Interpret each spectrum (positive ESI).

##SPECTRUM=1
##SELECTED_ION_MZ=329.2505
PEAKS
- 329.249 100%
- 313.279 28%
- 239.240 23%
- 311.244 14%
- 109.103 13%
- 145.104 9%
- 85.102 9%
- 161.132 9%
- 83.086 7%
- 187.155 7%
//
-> Composition C22H33O2+; not identified further. This scan alone may not settle the call. tR 7.0 min.

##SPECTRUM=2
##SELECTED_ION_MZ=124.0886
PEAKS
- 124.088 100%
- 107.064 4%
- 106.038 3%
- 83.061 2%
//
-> Composition C6H10N3+; not identified further. This scan alone may not settle the call. tR 7.0 min.

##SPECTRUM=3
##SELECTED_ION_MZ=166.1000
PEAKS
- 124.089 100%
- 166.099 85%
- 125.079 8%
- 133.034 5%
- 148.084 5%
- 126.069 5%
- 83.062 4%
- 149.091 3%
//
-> C8H12N3O+; most likely C8H11N3O as [M+H]+. No structure assigned. tR 7.0 min.

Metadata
Source: Homo sapiens
MS platform: impact
Method: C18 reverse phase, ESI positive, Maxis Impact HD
Extract: ethanol-water (9:1)
Time: day 6
Material: feces
Clinical group: healthy
Study: Malawi Legume Study
MassIVE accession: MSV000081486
